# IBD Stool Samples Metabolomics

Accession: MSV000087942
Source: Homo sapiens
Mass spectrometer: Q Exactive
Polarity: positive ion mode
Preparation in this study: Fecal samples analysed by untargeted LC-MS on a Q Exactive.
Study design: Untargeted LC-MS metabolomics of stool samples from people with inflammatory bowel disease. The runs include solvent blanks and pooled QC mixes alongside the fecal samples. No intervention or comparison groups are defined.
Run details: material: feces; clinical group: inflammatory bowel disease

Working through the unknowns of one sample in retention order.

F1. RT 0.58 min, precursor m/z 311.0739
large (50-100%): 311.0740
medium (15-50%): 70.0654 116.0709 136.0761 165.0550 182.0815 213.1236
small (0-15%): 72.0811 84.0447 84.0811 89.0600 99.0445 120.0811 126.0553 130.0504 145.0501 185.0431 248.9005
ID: Small ions: 145.0501 C6H9O4+, 136.0761 C8H10NO+, 130.0504 C5H8NO3+, 126.0553 C6H8NO2+, 120.0811 C8H10N+, 116.0709 C5H10NO2+, 99.0445 C5H7O2+, 89.0600 C4H9O2+, 84.0811 C5H10N+, 84.0447 C4H6NO+, 72.0811 C4H10N+, 70.0654 C4H8N+. Candidate ion formulas, none certain: C10H19N2O5S2+, score 0.16. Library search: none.

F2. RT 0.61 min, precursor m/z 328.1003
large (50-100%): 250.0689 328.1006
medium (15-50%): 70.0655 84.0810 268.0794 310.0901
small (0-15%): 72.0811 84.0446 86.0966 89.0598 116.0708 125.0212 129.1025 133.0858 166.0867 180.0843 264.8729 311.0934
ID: Ion formula probably C12H19NNaO8+. Another ion of the same compound would help confirm this.
Annotated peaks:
  328.1006 C12H19NNaO8+ (precursor)
  310.0901 C12H17NNaO7+
  268.0794 C10H15NNaO6+
  250.0689 C10H13NNaO5+
  166.0867 C9H12NO2+
  133.0858 C6H13O3+
  125.0212 C4H6NaO3+
  116.0708 C5H10NO2+
  89.0598 C4H9O2+
  86.0966 C5H12N+
  84.0810 C5H10N+
  84.0446 C4H6NO+
  72.0811 C4H10N+
  70.0655 C4H8N+

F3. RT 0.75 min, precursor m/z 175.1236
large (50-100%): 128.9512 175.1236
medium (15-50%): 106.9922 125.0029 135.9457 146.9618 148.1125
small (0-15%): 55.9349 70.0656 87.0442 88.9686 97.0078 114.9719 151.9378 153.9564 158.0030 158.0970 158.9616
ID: Ion formula C11H15N2+; adduct and structure open. May be an in-source fragment. Some main peaks are unassigned, so the spectrum may be mixed.
